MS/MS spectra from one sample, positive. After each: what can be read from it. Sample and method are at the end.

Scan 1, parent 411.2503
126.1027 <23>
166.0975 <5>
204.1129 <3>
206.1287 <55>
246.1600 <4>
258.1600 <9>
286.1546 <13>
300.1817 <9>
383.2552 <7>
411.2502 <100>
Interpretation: The ion at 206.1287 would be the monomer if this is a proton-bound dimer. Small ions: 166.0975 C8H12N3O+, 126.1027 C6H12N3+. Formula: undetermined. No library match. Retention time: 1.6 min.

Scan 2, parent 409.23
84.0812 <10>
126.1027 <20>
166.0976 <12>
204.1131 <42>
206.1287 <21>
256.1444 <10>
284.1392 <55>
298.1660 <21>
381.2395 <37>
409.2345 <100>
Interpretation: Small ions: 166.0976 C8H12N3O+, 126.1027 C6H12N3+, 84.0812 C5H10N+. Formula: undetermined. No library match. Retention time: 1.6 min.

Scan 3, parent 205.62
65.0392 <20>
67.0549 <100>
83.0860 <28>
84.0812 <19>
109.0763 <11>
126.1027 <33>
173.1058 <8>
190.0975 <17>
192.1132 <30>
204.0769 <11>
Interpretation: Formula: undetermined. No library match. Retention time: 1.6 min.

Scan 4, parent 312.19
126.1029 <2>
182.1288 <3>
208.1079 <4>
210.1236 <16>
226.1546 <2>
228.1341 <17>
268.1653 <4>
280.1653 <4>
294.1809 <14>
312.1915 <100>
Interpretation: Small ions: 126.1029 C6H12N3+. Formula: undetermined. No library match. Retention time: 1.6 min.

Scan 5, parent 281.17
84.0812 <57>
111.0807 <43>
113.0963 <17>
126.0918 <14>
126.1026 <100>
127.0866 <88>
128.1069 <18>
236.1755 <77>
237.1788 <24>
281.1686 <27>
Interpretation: Small ions: 128.1069 C7H14NO+, 127.0866 C6H11N2O+, 126.1026 C6H12N3+, 126.0918 C7H12NO+, 113.0963 C7H13O+, 111.0807 C7H11O+, 84.0812 C5H10N+. Formula: undetermined. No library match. Retention time: 1.7 min.

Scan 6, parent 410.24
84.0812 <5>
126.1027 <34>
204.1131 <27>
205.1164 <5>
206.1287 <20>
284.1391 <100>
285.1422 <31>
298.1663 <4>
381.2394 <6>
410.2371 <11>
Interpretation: Small ions: 126.1027 C6H12N3+, 84.0812 C5H10N+. Formula: undetermined. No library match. Retention time: 1.7 min.

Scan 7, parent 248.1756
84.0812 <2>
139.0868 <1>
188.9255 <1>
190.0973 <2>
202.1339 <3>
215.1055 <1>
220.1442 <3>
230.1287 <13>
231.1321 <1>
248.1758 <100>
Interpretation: Small ions: 139.0868 C7H11N2O+, 84.0812 C5H10N+. Formula: undetermined. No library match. Retention time: 1.7 min.

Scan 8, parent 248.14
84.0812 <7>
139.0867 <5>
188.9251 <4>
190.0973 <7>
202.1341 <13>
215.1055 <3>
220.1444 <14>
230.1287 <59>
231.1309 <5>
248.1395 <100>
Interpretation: Small ions: 139.0867 C7H11N2O+, 84.0812 C5H10N+. Formula: undetermined. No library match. Retention time: 1.7 min.

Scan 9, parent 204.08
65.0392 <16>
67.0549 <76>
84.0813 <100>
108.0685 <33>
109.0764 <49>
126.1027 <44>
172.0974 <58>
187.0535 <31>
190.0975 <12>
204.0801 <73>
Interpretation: Small ions: 126.1027 C6H12N3+, 109.0764 C6H9N2+, 84.0813 C5H10N+, 67.0549 C5H7+, 65.0392 C5H5+. Formula: undetermined. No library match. Retention time: 1.7 min.

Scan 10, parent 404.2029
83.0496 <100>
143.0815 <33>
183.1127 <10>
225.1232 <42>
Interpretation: Small ions: 143.0815 C6H11N2O2+, 83.0496 C5H7O+. Formula: undetermined. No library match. Retention time: 1.7 min.

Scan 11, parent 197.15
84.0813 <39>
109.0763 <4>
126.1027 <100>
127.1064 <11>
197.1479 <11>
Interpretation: Small ions: 126.1027 C6H12N3+. Formula: undetermined. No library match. Retention time: 1.7 min.

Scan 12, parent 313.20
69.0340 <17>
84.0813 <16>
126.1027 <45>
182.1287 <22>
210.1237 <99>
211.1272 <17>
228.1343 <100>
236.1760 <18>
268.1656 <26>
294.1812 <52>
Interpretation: Small ions: 126.1027 C6H12N3+, 84.0813 C5H10N+, 69.0340 C4H5O+. Formula: undetermined. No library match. Retention time: 1.7 min.

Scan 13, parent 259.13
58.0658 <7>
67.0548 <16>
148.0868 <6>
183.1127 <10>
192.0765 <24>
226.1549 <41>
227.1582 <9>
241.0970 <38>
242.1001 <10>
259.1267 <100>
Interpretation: Small ions: 148.0868 C8H10N3+, 67.0548 C5H7+. Formula: undetermined. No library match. Retention time: 1.7 min.

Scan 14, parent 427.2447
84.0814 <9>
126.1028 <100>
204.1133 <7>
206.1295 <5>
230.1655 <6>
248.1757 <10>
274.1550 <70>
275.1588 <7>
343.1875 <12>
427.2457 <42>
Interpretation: Small ions: 126.1028 C6H12N3+, 84.0814 C5H10N+. Formula: undetermined. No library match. Retention time: 1.7 min.

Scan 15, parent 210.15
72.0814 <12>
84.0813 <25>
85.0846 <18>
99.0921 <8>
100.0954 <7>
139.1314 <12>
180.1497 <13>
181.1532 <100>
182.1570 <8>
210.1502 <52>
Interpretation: Small ions: 84.0813 C5H10N+, 72.0814 C4H10N+. Formula: undetermined. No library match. Retention time: 1.8 min.

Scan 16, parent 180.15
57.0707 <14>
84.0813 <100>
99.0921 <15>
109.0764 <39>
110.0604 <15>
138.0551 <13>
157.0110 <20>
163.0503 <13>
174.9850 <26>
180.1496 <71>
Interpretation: Small ions: 109.0764 C6H9N2+, 99.0921 C5H11N2+, 84.0813 C5H10N+. Formula: undetermined. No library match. Retention time: 1.8 min.

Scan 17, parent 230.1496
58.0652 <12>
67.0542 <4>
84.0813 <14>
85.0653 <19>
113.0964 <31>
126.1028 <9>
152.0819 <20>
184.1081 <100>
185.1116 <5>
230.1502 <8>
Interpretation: Small ions: 126.1028 C6H12N3+, 113.0964 C7H13O+, 85.0653 C5H9O+, 84.0813 C5H10N+, 58.0652 C3H8N+. Formula: undetermined. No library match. Retention time: 1.8 min.

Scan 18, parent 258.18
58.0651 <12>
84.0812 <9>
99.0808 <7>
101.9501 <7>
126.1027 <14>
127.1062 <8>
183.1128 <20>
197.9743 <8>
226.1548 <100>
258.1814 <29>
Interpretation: Small ions: 126.1027 C6H12N3+, 99.0808 C6H11O+, 84.0812 C5H10N+, 58.0651 C3H8N+. Formula: undetermined. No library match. Retention time: 1.8 min.

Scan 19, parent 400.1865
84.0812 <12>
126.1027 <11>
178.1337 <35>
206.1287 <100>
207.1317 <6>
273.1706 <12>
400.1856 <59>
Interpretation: Small ions: 126.1027 C6H12N3+, 84.0812 C5H10N+. Formula: undetermined. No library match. Retention time: 1.8 min.

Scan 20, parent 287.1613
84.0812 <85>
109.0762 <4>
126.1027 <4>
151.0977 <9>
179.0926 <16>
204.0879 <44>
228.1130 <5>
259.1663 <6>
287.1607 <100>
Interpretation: Small ions: 151.0977 C7H11N4+, 84.0812 C5H10N+. Formula: undetermined. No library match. Retention time: 1.8 min.

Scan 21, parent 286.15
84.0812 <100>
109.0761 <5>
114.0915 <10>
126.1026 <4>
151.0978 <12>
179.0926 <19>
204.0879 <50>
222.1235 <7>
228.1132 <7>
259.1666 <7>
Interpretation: Small ions: 151.0978 C7H11N4+, 109.0761 C6H9N2+, 84.0812 C5H10N+. Formula: undetermined. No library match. Retention time: 1.9 min.

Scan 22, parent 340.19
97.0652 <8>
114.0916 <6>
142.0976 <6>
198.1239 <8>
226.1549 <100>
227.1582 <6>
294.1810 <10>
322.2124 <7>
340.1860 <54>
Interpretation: Small ions: 142.0976 C6H12N3O+, 114.0916 C6H12NO+, 97.0652 C6H9O+. Formula: undetermined. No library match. Retention time: 1.9 min.

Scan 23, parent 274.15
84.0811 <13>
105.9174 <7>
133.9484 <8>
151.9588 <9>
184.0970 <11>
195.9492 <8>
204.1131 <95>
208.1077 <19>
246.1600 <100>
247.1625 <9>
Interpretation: Formula: undetermined. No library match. Retention time: 1.9 min.

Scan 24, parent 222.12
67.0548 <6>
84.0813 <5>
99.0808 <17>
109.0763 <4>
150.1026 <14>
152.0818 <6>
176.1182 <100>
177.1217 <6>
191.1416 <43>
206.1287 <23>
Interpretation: Small ions: 99.0808 C6H11O+, 84.0813 C5H10N+, 67.0548 C5H7+. Formula: undetermined. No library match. Retention time: 1.9 min.

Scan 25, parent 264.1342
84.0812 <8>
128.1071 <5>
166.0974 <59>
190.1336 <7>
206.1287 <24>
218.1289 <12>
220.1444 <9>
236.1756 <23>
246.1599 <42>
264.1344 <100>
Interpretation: Small ions: 166.0974 C8H12N3O+, 128.1071 C7H14NO+, 84.0812 C5H10N+. Formula: undetermined. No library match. Retention time: 1.9 min.

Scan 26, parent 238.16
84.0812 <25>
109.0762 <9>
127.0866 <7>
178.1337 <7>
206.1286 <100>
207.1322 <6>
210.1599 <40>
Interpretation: Formula: undetermined. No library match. Retention time: 2.0 min.

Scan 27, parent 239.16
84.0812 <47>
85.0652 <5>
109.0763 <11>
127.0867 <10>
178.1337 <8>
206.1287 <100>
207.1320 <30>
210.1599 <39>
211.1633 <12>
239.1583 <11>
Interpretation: Small ions: 84.0812 C5H10N+. Formula: undetermined. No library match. Retention time: 2.0 min.

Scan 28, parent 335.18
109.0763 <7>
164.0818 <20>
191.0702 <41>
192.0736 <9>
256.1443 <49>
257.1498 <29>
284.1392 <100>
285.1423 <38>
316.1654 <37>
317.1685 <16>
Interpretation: Likely formula C17H23N3O4 ([M+H]+, ion C17H24N3O4+). What was isolated is the M+1 isotope of that ion. Retention time: 2.1 min.

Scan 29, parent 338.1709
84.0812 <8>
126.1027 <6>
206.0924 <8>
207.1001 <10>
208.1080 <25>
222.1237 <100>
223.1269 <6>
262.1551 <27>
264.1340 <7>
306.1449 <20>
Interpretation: Small ions: 126.1027 C6H12N3+, 84.0812 C5H10N+. Formula: undetermined. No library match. Retention time: 2.1 min.

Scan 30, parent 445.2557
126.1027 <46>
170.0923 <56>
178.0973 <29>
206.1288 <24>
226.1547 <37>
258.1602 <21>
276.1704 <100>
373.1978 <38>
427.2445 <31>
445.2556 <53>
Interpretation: Small ions: 170.0923 C7H12N3O2+, 126.1027 C6H12N3+. Formula: undetermined. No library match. Retention time: 2.1 min.

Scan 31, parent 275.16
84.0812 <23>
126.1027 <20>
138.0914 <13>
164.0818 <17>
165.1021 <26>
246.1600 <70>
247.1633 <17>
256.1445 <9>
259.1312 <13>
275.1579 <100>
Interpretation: Small ions: 138.0914 C8H12NO+, 126.1027 C6H12N3+, 84.0812 C5H10N+. Formula: undetermined. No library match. Retention time: 2.1 min.

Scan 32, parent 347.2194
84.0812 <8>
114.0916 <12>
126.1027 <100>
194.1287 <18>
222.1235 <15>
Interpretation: Small ions: 126.1027 C6H12N3+, 114.0916 C6H12NO+, 84.0812 C5H10N+. Formula: undetermined. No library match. Retention time: 2.1 min.

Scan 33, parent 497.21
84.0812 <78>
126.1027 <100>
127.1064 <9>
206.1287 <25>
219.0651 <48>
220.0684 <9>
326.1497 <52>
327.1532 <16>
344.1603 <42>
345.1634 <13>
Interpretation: Small ions: 126.1027 C6H12N3+, 84.0812 C5H10N+. Formula: undetermined. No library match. Retention time: 2.1 min.

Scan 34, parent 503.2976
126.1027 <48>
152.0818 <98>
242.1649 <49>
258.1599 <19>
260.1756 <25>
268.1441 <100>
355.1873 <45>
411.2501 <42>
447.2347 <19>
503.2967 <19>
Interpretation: Small ions: 152.0818 C7H10N3O+, 126.1027 C6H12N3+. Formula: undetermined. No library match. Retention time: 2.2 min.

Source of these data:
Sample origin: Euphorbiaceae
MS platform: Q-Exactive Plus
Preparation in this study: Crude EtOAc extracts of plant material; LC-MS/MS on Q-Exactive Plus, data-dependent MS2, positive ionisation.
Method: Q-Exactive Plus, ddMS2, positive mode
Setting: New Caledonia
Extract: ethyl acetate
Material: plant crude extract
Data set: New Caledonian Euphorbiaceae part2
Repository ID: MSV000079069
